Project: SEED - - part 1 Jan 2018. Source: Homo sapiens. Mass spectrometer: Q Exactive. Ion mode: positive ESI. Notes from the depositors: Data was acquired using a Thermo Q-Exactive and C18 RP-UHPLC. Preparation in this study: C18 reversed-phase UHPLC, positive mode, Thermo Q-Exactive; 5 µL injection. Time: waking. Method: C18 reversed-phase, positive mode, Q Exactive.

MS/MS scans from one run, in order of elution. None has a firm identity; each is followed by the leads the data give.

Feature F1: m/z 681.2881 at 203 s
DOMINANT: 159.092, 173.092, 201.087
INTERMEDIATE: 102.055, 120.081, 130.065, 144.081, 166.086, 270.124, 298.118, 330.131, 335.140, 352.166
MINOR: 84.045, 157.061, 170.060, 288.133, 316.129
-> Best ion formula, uncertain: C33H41N6O10+. Confidence 0.53.
Peak assignments: 84.045 = C4H6NO+ | 102.055 = C4H8NO2+ | 120.081 = C8H10N+ | 130.065 = C9H8N+ | 144.081 = C10H10N+ | 157.061 = C6H9N2O3+ | 159.092 = C10H11N2+ | 166.086 = C9H12NO2+ | 170.060 = C11H8NO+ | 173.092 = C7H13N2O3+ | 201.087 = C8H13N2O4+ | 270.124 = C15H16N3O2+ | 288.133 = C15H18N3O3+ | 298.118 = C16H16N3O3+ | 316.129 = C16H18N3O4+ | 330.131 = C13H20N3O7+ | 352.166 = C20H22N3O3+

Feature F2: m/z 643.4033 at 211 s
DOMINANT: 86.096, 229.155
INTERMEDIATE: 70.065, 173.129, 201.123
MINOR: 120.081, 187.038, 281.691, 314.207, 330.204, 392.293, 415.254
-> Small ions: 120.081 C8H10N+, 86.096 C5H12N+, 70.065 C4H8N+. Possible markers: 86.096 (leucine or isoleucine immonium), 70.065 (proline immonium). No formula scored well. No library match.

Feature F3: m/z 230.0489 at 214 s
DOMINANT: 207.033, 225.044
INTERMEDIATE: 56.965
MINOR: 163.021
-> Likely siloxane background ion. Confidence 0.95.

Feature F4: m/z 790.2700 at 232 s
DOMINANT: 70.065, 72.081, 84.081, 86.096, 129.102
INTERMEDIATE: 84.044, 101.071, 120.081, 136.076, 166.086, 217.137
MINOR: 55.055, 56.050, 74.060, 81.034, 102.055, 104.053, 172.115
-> Small ions: 136.076 C8H10NO+, 129.102 C6H13N2O+, 120.081 C8H10N+, 102.055 C4H8NO2+, 101.071 C4H9N2O+, 86.096 C5H12N+, 84.081 C5H10N+, 84.044 C4H6NO+, 81.034 C5H5O+, 74.060 C3H8NO+, 72.081 C4H10N+, 70.065 C4H8N+, 56.050 C3H6N+, 55.055 C4H7+. Possible markers: 136.076 (tyrosine immonium), 120.081 (phenylalanine immonium), 86.096 (leucine or isoleucine immonium). No formula scored well. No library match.

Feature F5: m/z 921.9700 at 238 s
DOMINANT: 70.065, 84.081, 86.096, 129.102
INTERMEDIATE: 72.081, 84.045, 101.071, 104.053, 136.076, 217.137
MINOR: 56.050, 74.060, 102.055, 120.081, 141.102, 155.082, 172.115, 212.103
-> Small ions: 155.082 C7H11N2O2+, 136.076 C8H10NO+, 129.102 C6H13N2O+, 120.081 C8H10N+, 102.055 C4H8NO2+, 101.071 C4H9N2O+, 86.096 C5H12N+, 84.081 C5H10N+, 84.045 C4H6NO+, 74.060 C3H8NO+, 72.081 C4H10N+, 70.065 C4H8N+, 56.050 C3H6N+. Possible markers: 136.076 (tyrosine immonium), 86.096 (leucine or isoleucine immonium), 84.081 (lysine or pipecolate immonium). No formula scored well. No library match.

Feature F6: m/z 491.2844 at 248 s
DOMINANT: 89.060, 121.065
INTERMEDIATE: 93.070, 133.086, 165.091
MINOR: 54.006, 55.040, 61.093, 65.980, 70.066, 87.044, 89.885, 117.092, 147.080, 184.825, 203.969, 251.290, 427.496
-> Likely OCCOCCOCCOCCOCCOCCOCCOCCOCCOc1ccccc1 (C24H42O10, [M+H]+). Confidence 0.72.
Possible structures for C24H42O10 [M+H]+ (probability): OCCOCCOCCOCCOCCOCCOCCOCCOCCOc1ccccc1: 72% | not listed: 28%
Peak assignments: 87.044 = C4H7O2+ | 89.060 = C4H9O2+ (*CCOCCO) | 93.070 = C7H9+ | 117.092 = C6H13O2+ | 121.065 = C8H9O+ (*CCOc1ccccc1) | 133.086 = C6H13O3+ (*CCOCCOCCO) | 147.080 = C10H11O+ | 165.091 = C10H13O2+ (*CCOCCOc1ccccc1)

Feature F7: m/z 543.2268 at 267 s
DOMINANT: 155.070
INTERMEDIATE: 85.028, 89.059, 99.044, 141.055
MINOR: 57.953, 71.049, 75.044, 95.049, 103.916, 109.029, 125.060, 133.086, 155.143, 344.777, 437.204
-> Small ions: 155.143 C10H19O+, 141.055 C7H9O3+, 133.086 C6H13O3+, 125.060 C7H9O2+, 109.029 C6H5O2+, 99.044 C5H7O2+, 95.049 C6H7O+, 89.059 C4H9O2+, 85.028 C4H5O2+, 75.044 C3H7O2+, 71.049 C4H7O+. Possible markers: 89.059 (polyethylene glycol unit). No formula scored well. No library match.

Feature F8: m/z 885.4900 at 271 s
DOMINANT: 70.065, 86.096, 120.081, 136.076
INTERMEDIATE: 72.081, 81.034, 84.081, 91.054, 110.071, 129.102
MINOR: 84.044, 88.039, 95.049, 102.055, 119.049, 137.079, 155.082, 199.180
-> Small ions: 155.082 C7H11N2O2+, 136.076 C8H10NO+, 129.102 C6H13N2O+, 120.081 C8H10N+, 110.071 C5H8N3+, 102.055 C4H8NO2+, 95.049 C6H7O+, 91.054 C7H7+, 88.039 C3H6NO2+, 86.096 C5H12N+, 84.081 C5H10N+, 84.044 C4H6NO+, 81.034 C5H5O+, 72.081 C4H10N+, 70.065 C4H8N+. Possible markers: 136.076 (tyrosine immonium), 120.081 (phenylalanine immonium), 110.071 (histidine immonium). No formula scored well. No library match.

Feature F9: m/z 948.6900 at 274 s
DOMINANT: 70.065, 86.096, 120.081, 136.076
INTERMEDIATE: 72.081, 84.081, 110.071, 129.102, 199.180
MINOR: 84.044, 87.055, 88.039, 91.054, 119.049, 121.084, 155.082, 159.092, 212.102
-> Small ions: 159.092 C10H11N2+, 155.082 C7H11N2O2+, 136.076 C8H10NO+, 120.081 C8H10N+, 110.071 C5H8N3+, 91.054 C7H7+, 88.039 C3H6NO2+, 87.055 C3H7N2O+, 86.096 C5H12N+, 84.081 C5H10N+, 84.044 C4H6NO+, 72.081 C4H10N+, 70.065 C4H8N+. Possible markers: 136.076 (tyrosine immonium), 120.081 (phenylalanine immonium), 110.071 (histidine immonium). No formula scored well. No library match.

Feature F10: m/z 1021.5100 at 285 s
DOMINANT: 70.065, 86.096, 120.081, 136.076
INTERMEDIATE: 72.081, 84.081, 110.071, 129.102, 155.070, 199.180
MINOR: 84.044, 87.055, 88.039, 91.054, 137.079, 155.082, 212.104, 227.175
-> Small ions: 155.082 C7H11N2O2+, 155.070 C8H11O3+, 136.076 C8H10NO+, 120.081 C8H10N+, 110.071 C5H8N3+, 91.054 C7H7+, 88.039 C3H6NO2+, 87.055 C3H7N2O+, 86.096 C5H12N+, 84.081 C5H10N+, 84.044 C4H6NO+, 72.081 C4H10N+, 70.065 C4H8N+. Possible markers: 136.076 (tyrosine immonium), 120.081 (phenylalanine immonium), 110.071 (histidine immonium). No formula scored well. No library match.

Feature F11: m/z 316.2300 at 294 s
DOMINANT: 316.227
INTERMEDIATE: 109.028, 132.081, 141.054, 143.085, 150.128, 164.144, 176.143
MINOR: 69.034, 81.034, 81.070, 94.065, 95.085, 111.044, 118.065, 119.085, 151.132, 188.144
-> Small ions: 111.044 C6H7O2+, 109.028 C6H5O2+, 95.085 C7H11+, 94.065 C6H8N+, 81.070 C6H9+, 81.034 C5H5O+, 69.034 C4H5O+. Candidate ion formulas, none certain: C17H34NO2S+ (score 0.12, explains 75%). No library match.

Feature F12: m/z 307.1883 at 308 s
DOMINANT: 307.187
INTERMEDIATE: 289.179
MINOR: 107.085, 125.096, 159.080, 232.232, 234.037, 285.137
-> Best ion formula, uncertain: C16H28NaO4+.

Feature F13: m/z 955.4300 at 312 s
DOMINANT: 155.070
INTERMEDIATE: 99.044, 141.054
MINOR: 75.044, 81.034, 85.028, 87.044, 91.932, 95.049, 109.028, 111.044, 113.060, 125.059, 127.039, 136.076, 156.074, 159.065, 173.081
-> Small ions: 155.070 C8H11O3+, 109.028 C6H5O2+, 99.044 C5H7O2+, 95.049 C6H7O+, 85.028 C4H5O2+, 81.034 C5H5O+. No formula scored well. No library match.

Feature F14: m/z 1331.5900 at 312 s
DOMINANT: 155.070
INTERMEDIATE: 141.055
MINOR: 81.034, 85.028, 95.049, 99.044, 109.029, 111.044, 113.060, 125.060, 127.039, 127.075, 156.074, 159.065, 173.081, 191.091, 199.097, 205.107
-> Small ions: 155.070 C8H11O3+, 141.055 C7H9O3+, 127.075 C7H11O2+, 125.060 C7H9O2+, 113.060 C6H9O2+, 111.044 C6H7O2+, 109.029 C6H5O2+, 99.044 C5H7O2+, 81.034 C5H5O+. No formula scored well. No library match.

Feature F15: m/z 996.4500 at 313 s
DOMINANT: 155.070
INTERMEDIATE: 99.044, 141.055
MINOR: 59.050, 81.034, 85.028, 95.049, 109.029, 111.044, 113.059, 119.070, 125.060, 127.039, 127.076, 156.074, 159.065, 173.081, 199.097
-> Small ions: 155.070 C8H11O3+, 141.055 C7H9O3+, 111.044 C6H7O2+, 109.029 C6H5O2+, 99.044 C5H7O2+, 95.049 C6H7O+, 59.050 C3H7O+. No formula scored well. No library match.

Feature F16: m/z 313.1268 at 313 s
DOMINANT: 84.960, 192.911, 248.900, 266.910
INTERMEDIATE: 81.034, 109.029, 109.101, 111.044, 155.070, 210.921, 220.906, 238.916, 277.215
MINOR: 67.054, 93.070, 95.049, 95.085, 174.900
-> Small ions: 155.070 C8H11O3+, 111.044 C6H7O2+, 109.101 C8H13+, 109.029 C6H5O2+, 95.085 C7H11+, 93.070 C7H9+, 81.034 C5H5O+, 67.054 C5H7+. No formula scored well. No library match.

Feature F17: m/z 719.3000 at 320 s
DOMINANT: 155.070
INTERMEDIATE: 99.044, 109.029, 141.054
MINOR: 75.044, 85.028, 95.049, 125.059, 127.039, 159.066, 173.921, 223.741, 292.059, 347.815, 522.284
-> Small ions: 155.070 C8H11O3+, 109.029 C6H5O2+, 99.044 C5H7O2+, 95.049 C6H7O+, 85.028 C4H5O2+, 75.044 C3H7O2+. No formula scored well. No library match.

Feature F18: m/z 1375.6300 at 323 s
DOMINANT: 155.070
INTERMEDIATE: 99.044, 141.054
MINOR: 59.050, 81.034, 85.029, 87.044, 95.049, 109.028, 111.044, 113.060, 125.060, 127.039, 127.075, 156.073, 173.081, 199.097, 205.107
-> Small ions: 155.070 C8H11O3+, 127.075 C7H11O2+, 125.060 C7H9O2+, 113.060 C6H9O2+, 109.028 C6H5O2+, 99.044 C5H7O2+, 87.044 C4H7O2+, 85.029 C4H5O2+, 81.034 C5H5O+, 59.050 C3H7O+. No formula scored well. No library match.

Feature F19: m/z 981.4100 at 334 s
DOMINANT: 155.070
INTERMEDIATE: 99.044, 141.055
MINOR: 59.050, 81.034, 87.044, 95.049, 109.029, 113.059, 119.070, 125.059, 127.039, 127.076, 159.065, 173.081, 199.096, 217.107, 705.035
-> Small ions: 155.070 C8H11O3+, 141.055 C7H9O3+, 127.076 C7H11O2+, 95.049 C6H7O+, 81.034 C5H5O+. No formula scored well. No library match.

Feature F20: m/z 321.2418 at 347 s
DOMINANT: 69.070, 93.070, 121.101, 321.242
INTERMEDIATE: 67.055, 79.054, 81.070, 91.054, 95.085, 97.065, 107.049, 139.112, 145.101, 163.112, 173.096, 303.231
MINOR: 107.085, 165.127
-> Best ion formula, uncertain: C18H34NaO3+. This ion alone may not settle the call. Confidence 0.85.
Peak assignments: 67.055 = C5H7+ | 69.070 = C5H9+ | 79.054 = C6H7+ | 81.070 = C6H9+ | 91.054 = C7H7+ | 93.070 = C7H9+ | 95.085 = C7H11+ | 97.065 = C6H9O+ | 107.049 = C7H7O+ | 107.085 = C8H11+ | 121.101 = C9H13+ | 139.112 = C9H15O+ | 145.101 = C11H13+ | 163.112 = C11H15O+ | 165.127 = C11H17O+ | 321.242 = precursor

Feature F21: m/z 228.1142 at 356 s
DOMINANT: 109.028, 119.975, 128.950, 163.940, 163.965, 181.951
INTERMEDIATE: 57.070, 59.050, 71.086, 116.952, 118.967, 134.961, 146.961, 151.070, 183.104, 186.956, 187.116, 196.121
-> Small ions: 71.086 C5H11+, 59.050 C3H7O+, 57.070 C4H9+. No formula scored well. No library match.

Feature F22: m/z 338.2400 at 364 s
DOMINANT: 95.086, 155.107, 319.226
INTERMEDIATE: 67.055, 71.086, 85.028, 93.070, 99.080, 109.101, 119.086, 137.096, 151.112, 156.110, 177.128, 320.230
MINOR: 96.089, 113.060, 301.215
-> Small ions: 155.107 C9H15O2+, 137.096 C9H13O+, 119.086 C9H11+, 113.060 C6H9O2+, 109.101 C8H13+, 99.080 C6H11O+, 95.086 C7H11+, 93.070 C7H9+, 85.028 C4H5O2+, 71.086 C5H11+, 67.055 C5H7+. No formula scored well. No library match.

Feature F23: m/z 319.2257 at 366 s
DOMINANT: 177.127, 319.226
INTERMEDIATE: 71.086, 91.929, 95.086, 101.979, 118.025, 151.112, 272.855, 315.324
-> Best ion formula, uncertain: C20H31O3+. Confidence 0.70.
Peak assignments: 71.086 = C5H11+ | 95.086 = C7H11+ | 151.112 = C10H15O+ | 177.127 = C12H17O+ | 319.226 = precursor

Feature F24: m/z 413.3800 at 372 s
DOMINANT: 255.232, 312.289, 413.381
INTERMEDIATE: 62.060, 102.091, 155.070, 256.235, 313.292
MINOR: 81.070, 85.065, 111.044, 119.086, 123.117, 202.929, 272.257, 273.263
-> Best ion formula, uncertain: C25H50NO3+. The selected precursor is its M+1 isotope peak. Confidence 0.72.

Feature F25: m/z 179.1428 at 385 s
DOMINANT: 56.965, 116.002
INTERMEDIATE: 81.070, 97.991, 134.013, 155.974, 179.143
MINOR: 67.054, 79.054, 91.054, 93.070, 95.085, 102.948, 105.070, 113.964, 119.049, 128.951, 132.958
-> Composition C12H19O+; not identified further. This scan alone may not settle the call. Much of the strong signal is not assigned to this ion.
